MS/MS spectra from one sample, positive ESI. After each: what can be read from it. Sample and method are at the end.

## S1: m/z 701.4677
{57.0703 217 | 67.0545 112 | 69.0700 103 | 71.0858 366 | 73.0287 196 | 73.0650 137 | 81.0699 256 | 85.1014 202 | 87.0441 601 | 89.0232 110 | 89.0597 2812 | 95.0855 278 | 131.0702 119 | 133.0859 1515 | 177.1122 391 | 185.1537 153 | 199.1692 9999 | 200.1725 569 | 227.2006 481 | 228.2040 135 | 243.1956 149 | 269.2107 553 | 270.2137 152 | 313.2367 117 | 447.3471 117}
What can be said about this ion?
[M+H]+ of C34H68O14, probably CCCCCCCCCC(=O)OCCOCCOCCOCCOCCOCCOCCOCCOCCOCCOCCOCCO. Likely class: Fatty Acyls. Confidence 0.74. Retention 357 s.
Peak assignments: 87.0441: C4H7O2+; 89.0597: C4H9O2+; 199.1692: C12H23O2+; 227.2006: C14H27O2+; 269.2107: C16H29O3+
Candidates for C34H68O14 [M+H]+, with the chance of each: CCCCCCCCCC(=O)OCCOCCOCCOCCOCCOCCOCCOCCOCCOCCOCCOCCO 74%; other 26%

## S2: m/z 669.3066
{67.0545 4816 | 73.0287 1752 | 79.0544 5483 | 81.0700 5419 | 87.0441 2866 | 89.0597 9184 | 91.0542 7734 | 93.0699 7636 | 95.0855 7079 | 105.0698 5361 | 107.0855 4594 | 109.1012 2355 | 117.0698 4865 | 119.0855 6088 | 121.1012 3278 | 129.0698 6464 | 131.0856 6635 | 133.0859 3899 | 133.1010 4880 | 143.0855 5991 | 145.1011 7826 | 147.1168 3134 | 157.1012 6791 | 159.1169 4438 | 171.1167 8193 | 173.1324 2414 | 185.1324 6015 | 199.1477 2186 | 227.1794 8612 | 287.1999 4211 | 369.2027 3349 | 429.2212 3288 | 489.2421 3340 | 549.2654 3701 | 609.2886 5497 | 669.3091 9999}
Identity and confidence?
Precursor loses C6H12O6 to 489.2421. Small ions: 173.1324 C13H17+, 171.1167 C13H15+, 159.1169 C12H15+, 157.1012 C12H13+, 147.1168 C11H15+, 145.1011 C11H13+, 143.0855 C11H11+, 131.0856 C10H11+, 129.0698 C10H9+, 121.1012 C9H13+, 119.0855 C9H11+, 117.0698 C9H9+, 109.1012 C8H13+, 107.0855 C8H11+, 105.0698 C8H9+, 95.0855 C7H11+, 93.0699 C7H9+, 91.0542 C7H7+, 89.0597 C4H9O2+, 87.0441 C4H7O2+, 81.0700 C6H9+, 79.0544 C6H7+, 73.0287 C3H5O2+, 67.0545 C5H7+. Candidate ion formulas, none certain: C28H49N2O16+ (100% of fragment height); C40H45O9+ (95% of fragment height). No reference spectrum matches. Retention 359 s.

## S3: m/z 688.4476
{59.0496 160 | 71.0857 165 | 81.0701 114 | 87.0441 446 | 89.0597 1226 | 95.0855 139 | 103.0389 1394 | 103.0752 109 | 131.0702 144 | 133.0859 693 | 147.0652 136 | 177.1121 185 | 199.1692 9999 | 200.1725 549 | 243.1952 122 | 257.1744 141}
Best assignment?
[M+NH4]+ of C32H62O14; best candidate, uncertain: CCCCCCCCCC(=O)OCCOCCOCCOCCOCCOCCOCCOCCOCCOCCOCC(=O)O. Confidence 0.50. Retention 359 s.
Peak assignments: 87.0441: C4H7O2+; 89.0597: C4H9O2+; 103.0389: C4H7O3+; 199.1692: C12H23O2+
Candidates for C32H62O14 [M+NH4]+, with the chance of each: CCCCCCCCCC(=O)OCCOCCOCCOCCOCCOCCOCCOCCOCCOCCOCC(=O)O 50%; CCCCCCCCCC(=O)OCCOC(=O)COCCOCCOCCOCCOCCOCCOCCOCCOCCO (in silico) 5%; other 45%

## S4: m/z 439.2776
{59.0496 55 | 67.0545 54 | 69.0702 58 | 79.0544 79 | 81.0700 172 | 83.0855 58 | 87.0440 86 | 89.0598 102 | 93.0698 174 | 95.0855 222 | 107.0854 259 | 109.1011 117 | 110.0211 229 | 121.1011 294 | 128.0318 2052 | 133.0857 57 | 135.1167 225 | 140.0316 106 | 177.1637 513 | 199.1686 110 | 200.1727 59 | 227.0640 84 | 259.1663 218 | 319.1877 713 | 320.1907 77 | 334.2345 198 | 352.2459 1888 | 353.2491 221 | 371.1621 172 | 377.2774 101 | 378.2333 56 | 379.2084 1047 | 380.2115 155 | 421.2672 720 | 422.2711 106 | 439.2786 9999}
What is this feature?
Ion formula probably C21H40N2NaO6+. Confidence 0.87. Retention 358 s.
Peak assignments: 81.0700: C6H9+; 87.0440: C4H7O2+; 93.0698: C7H9+; 95.0855: C7H11+; 107.0854: C8H11+; 109.1011: C8H13+; 110.0211: C3H5NNaO2+; 121.1011: C9H13+; 128.0318: C3H7NNaO3+; 135.1167: C10H15+; 140.0316: C4H7NNaO3+; 177.1637: C13H21+; 199.1686: C12H23O2+; 227.0640: C7H12N2NaO5+; 334.2345: C18H33NNaO3+; 352.2459: C18H35NNaO4+ loss of C3H5NO2; 377.2774: C20H38N2NaO3+ loss of CH2O3; 379.2084: C19H32NaO6+ loss of C2H8N2; 421.2672: C21H38N2NaO5+ loss of H2O; 439.2786: C21H40N2NaO6+ precursor

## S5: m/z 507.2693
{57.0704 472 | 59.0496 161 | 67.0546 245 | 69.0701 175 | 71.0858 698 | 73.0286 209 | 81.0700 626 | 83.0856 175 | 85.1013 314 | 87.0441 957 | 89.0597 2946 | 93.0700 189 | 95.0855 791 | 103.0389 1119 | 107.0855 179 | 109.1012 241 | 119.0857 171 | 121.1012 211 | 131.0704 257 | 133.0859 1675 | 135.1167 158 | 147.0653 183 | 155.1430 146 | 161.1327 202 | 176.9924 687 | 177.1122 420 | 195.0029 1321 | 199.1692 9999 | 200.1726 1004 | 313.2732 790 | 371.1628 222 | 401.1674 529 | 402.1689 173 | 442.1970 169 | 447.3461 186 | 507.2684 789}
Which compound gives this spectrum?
Likely the lipid LPG 16:0 (C22H45O9P, [M+Na]+). A better scan would help confirm this. Confidence 0.70. Retention 358 s.
Peak assignments: 57.0704: C4H9+; 71.0858: C5H11+; 81.0700: C6H9+; 87.0441: C4H7O2+; 89.0597: C4H9O2+; 95.0855: C7H11+; 103.0389: C4H7O3+; 176.9924: C3H7NaO5P+; 177.1122: C8H17O4+; 195.0029: C3H9NaO6P+; 199.1692: C12H23O2+; 313.2732: C19H37O3+; 507.2684: C22H45NaO9P+ precursor

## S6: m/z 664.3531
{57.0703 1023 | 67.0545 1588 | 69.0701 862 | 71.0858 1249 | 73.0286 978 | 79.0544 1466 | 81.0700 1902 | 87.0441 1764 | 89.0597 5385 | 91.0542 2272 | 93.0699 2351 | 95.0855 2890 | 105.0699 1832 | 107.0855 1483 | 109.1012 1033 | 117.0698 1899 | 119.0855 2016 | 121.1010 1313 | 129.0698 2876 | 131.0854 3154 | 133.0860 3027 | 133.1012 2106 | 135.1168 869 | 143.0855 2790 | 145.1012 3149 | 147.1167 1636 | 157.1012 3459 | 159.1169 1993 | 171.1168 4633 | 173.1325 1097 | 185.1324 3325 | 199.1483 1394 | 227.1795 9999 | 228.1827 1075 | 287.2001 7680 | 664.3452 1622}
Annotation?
Candidate ion formulas, none certain: C31H54NO14+ (100% of fragment height). If right, neutral C31H50O14, [M+NH4]+. Under C31H54NO14+: assigned ions: 287.2001 C19H27O2+, 227.1795 C17H23+, 199.1483 C15H19+, 185.1324 C14H17+, 173.1325 C13H17+, 171.1168 C13H15+, 159.1169 C12H15+, 157.1012 C12H13+, 147.1167 C11H15+, 145.1012 C11H13+, 143.0855 C11H11+, 135.1168 C10H15+, 131.0854 C10H11+, 129.0698 C10H9+, 121.1010 C9H13+, 119.0855 C9H11+, 117.0698 C9H9+, 109.1012 C8H13+, 107.0855 C8H11+, 105.0699 C8H9+, 95.0855 C7H11+, 93.0699 C7H9+, 91.0542 C7H7+, 89.0597 C4H9O2+, 87.0441 C4H7O2+, 81.0700 C6H9+, 79.0544 C6H7+, 73.0286 C3H5O2+, 71.0858 C5H11+, 69.0701 C5H9+, 67.0545 C5H7+, 57.0703 C4H9+. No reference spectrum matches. Retention 360 s.

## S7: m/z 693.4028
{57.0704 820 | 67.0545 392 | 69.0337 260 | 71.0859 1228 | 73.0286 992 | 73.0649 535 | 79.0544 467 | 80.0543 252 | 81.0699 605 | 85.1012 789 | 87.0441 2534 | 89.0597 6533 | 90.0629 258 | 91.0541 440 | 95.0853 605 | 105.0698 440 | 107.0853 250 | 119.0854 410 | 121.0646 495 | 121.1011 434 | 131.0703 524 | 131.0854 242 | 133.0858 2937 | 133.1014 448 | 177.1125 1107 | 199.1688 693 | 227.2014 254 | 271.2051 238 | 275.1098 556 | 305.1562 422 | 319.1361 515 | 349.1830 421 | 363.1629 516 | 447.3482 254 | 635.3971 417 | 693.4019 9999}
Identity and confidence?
Ion formula probably C32H62NaO14+. Confidence 0.51. Retention 359 s.
Peak assignments: 57.0704: C4H9+; 67.0545: C5H7+; 71.0859: C5H11+; 73.0286: C3H5O2+; 73.0649: C4H9O+; 79.0544: C6H7+; 81.0699: C6H9+; 85.1012: C6H13+; 87.0441: C4H7O2+; 89.0597: C4H9O2+; 91.0541: C7H7+; 95.0853: C7H11+; 105.0698: C8H9+; 119.0854: C9H11+; 121.0646: C8H9O+; 121.1011: C9H13+; 131.0703: C6H11O3+; 177.1125: C8H17O4+; 199.1688: C12H23O2+; 275.1098: C10H20NaO7+; 305.1562: C12H26NaO7+; 319.1361: C12H24NaO8+; 349.1830: C14H30NaO8+; 363.1629: C14H28NaO9+; 693.4019: C32H62NaO14+ precursor
Candidates for C32H62O14 [M+Na]+, with the chance of each: CCCCCCCCCC(=O)OCCOCCOCCOCCOCCOCCOCCOCCOCCOCCOCC(=O)O 38%; other 62%

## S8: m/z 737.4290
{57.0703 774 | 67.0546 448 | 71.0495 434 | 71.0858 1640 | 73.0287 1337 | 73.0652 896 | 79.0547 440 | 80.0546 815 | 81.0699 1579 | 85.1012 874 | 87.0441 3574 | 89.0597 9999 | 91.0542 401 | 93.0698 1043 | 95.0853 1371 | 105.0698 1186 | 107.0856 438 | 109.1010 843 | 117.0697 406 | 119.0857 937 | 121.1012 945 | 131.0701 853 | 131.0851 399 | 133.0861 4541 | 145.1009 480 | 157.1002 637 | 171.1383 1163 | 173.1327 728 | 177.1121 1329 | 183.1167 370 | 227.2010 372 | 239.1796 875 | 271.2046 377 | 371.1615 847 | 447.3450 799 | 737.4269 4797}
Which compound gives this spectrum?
[M+Na]+ of C34H66O15; best candidate, uncertain: CCCCCCCCCC(=O)OCCOCCOCCOCCOCCOCCOCCOCCOCCOCCOCCOCC(=O)O. Likely class: Carboxylic acids and derivatives. Another ion of the same compound would help confirm this. Confidence 0.51. Retention 360 s.
Peak assignments: 57.0703: C4H9+; 67.0546: C5H7+; 71.0495: C4H7O+; 71.0858: C5H11+; 73.0287: C3H5O2+; 73.0652: C4H9O+; 79.0547: C6H7+; 81.0699: C6H9+; 85.1012: C6H13+; 87.0441: C4H7O2+; 89.0597: C4H9O2+; 91.0542: C7H7+; 93.0698: C7H9+; 95.0853: C7H11+; 105.0698: C8H9+; 107.0856: C8H11+; 109.1010: C8H13+; 117.0697: C9H9+; 119.0857: C9H11+; 121.1012: C9H13+; 131.0701: C6H11O3+; 145.1009: C11H13+; 157.1002: C12H13+; 171.1383: C10H19O2+; 173.1327: C13H17+; 177.1121: C8H17O4+; 239.1796: C18H23+; 447.3450: C26H48NaO4+; 737.4269: C34H66NaO15+ precursor

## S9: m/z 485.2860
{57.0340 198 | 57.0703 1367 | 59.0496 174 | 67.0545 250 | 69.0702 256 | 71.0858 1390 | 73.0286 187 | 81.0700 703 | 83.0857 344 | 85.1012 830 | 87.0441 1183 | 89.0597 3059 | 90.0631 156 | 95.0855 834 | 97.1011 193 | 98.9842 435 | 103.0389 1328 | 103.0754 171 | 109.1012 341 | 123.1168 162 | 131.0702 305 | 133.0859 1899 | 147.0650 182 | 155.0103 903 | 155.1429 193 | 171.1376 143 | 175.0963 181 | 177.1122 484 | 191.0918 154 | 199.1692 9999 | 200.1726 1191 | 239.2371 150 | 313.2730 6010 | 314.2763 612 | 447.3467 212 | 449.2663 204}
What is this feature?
A weak lead: LPG 16:0, C22H45O9P, [M+H]+. Confidence 0.58. Retention 358 s.
Peak assignments: 57.0703: C4H9+; 71.0858: C5H11+; 81.0700: C6H9+; 85.1012: C6H13+; 87.0441: C4H7O2+; 89.0597: C4H9O2+; 95.0855: C7H11+; 98.9842: H4O4P+; 103.0389: C4H7O3+; 155.0103: C3H8O5P+; 177.1122: C8H17O4+; 199.1692: C12H23O2+; 313.2730: C19H37O3+

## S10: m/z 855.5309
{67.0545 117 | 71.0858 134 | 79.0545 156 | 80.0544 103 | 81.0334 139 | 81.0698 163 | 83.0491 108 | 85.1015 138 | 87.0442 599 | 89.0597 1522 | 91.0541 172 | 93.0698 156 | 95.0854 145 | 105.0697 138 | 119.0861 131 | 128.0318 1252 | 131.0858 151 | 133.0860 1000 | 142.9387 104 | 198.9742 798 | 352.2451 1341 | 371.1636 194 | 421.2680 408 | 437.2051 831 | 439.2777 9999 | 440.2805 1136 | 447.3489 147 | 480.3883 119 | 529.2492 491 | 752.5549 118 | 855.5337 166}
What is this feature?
The ion is C40H80NaO17+. Another ion of the same compound would help confirm this. Retention 357 s.

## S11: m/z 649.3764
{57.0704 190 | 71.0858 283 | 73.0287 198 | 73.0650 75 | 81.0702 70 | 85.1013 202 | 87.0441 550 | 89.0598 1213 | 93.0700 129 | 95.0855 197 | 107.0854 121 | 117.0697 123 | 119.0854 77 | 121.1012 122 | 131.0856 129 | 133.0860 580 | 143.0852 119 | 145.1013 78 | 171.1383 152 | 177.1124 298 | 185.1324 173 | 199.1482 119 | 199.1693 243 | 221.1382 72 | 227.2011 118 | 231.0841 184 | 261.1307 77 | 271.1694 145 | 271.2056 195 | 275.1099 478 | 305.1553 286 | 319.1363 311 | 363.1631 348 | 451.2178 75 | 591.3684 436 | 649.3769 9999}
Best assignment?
[M+Na]+ of C30H58O13; best candidate, uncertain: CCCCCCCCCC(=O)OCCOCCOCCOCCOCCOCCOCCOCCOCCOCC(=O)O. Confidence 0.66. Retention 359 s.
Peak assignments: 57.0704: C4H9+; 71.0858: C5H11+; 73.0287: C3H5O2+; 73.0650: C4H9O+; 81.0702: C6H9+; 85.1013: C6H13+; 87.0441: C4H7O2+; 89.0598: C4H9O2+; 93.0700: C7H9+; 95.0855: C7H11+; 107.0854: C8H11+; 117.0697: C9H9+; 119.0854: C9H11+; 121.1012: C9H13+; 131.0856: C10H11+; 143.0852: C11H11+; 145.1013: C11H13+; 171.1383: C10H19O2+; 177.1124: C8H17O4+; 185.1324: C14H17+; 199.1482: C15H19+; 199.1693: C12H23O2+; 221.1382: C10H21O5+; 227.2011: C14H27O2+; 231.0841: C8H16NaO6+; 261.1307: C10H22NaO6+; 271.1694: C18H23O2+; 271.2056: C19H27O+; 275.1099: C10H20NaO7+; 319.1363: C12H24NaO8+; 451.2178: C20H35O11+; 591.3684: C28H56NaO11+ loss of C2H2O2; 649.3769: C30H58NaO13+ precursor
Candidates for C30H58O13 [M+Na]+, with the chance of each: CCCCCCCCCC(=O)OCCOCCOCCOCCOCCOCCOCCOCCOCCOCC(=O)O 66%; other 34%

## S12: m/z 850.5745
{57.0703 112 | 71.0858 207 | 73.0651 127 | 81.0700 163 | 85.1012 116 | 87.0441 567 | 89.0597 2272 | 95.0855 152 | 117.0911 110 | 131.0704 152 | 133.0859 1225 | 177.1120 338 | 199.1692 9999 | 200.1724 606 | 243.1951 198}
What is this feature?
[M+NH4]+ of C40H80O17; best candidate, uncertain: CCCCCCCCCC(=O)OCCOCCOCCOCCOCCOCCOCCOCCOCCOCCOCCOCCOCCOCCOCCO. Likely class: Fatty Acyls. Confidence 0.68. Retention 357 s.
Peak assignments: 87.0441: C4H7O2+; 89.0597: C4H9O2+; 199.1692: C12H23O2+
Candidates for C40H80O17 [M+NH4]+, with the chance of each: CCCCCCCCCC(=O)OCCOCCOCCOCCOCCOCCOCCOCCOCCOCCOCCOCCOCCOCCOCCO 68%; other 32%

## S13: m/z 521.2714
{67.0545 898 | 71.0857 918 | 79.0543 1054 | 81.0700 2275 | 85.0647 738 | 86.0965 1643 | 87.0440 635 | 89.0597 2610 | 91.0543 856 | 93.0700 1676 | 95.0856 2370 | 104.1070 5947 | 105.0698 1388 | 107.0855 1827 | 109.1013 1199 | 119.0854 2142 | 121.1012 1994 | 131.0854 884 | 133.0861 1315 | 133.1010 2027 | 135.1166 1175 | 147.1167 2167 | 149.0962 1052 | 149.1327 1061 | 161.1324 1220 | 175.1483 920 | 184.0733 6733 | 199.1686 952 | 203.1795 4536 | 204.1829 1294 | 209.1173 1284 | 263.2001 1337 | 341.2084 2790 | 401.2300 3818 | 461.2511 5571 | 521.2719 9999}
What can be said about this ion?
Precursor loses C2H4O2 to 461.2511, C6H12O6 to 341.2084. Small ions: 161.1324 C12H17+, 149.1327 C11H17+, 149.0962 C10H13O+, 147.1167 C11H15+, 135.1166 C10H15+, 131.0854 C10H11+, 121.1012 C9H13+, 119.0854 C9H11+, 109.1013 C8H13+, 107.0855 C8H11+, 105.0698 C8H9+, 104.1070 C5H14NO+, 95.0856 C7H11+, 93.0700 C7H9+, 91.0543 C7H7+, 89.0597 C4H9O2+, 87.0440 C4H7O2+, 86.0965 C5H12N+, 85.0647 C5H9O+, 81.0700 C6H9+, 79.0543 C6H7+, 71.0857 C5H11+, 67.0545 C5H7+. No formula scored well. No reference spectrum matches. Retention 360 s.

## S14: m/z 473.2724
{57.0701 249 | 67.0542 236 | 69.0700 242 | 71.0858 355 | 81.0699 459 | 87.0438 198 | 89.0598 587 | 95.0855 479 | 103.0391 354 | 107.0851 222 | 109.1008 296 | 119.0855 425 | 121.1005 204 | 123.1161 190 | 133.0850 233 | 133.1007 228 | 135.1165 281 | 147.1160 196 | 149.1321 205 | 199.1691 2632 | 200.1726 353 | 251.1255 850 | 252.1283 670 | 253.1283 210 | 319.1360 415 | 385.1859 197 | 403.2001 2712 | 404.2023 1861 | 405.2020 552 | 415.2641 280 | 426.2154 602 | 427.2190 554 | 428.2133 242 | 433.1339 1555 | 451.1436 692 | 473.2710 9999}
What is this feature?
Ion formula probably C22H42NaO9+. A better scan would help confirm this. Confidence 0.88. Retention 360 s.
Peak assignments: 57.0701: C4H9+; 67.0542: C5H7+; 69.0700: C5H9+; 71.0858: C5H11+; 81.0699: C6H9+; 87.0438: C4H7O2+; 89.0598: C4H9O2+; 95.0855: C7H11+; 103.0391: C4H7O3+; 107.0851: C8H11+; 109.1008: C8H13+; 119.0855: C9H11+; 121.1005: C9H13+; 123.1161: C9H15+; 135.1165: C10H15+; 147.1160: C11H15+; 149.1321: C11H17+; 199.1691: C12H23O2+; 251.1255: C12H20NaO4+; 319.1360: C12H24NaO8+; 473.2710: C22H42NaO9+ precursor

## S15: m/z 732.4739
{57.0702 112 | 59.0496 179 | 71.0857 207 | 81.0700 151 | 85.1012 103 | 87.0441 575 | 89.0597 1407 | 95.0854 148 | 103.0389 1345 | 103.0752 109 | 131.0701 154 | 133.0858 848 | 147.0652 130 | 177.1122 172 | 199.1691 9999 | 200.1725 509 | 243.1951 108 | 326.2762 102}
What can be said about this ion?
[M+NH4]+ of C34H66O15; best candidate, uncertain: CCCCCCCCCC(=O)OCCOCCOCCOCCOCCOCCOCCOCCOCCOCCOCCOCC(=O)O. Likely class: Carboxylic acids and derivatives. Confidence 0.56. Retention 359 s.
Peak assignments: 87.0441: C4H7O2+; 89.0597: C4H9O2+; 103.0389: C4H7O3+; 199.1691: C12H23O2+
Candidates for C34H66O15 [M+NH4]+, with the chance of each: CCCCCCCCCC(=O)OCCOCCOCCOCCOCCOCCOCCOCCOCCOCCOCCOCC(=O)O 56%; CCCCCCCCCC(=O)OCCOC(=O)COCCOCCOCCOCCOCCOCCOCCOCCOCCOCCO (in silico) 5%; other 39%

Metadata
Sample origin: Homo sapiens
MS platform: Q Exactive
Study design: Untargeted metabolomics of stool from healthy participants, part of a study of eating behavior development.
Sample: clinical group: healthy; extract: ethanol-water (9:1); material: stool; method: C18 RP-UHPLC, Q Exactive, positive mode
Title: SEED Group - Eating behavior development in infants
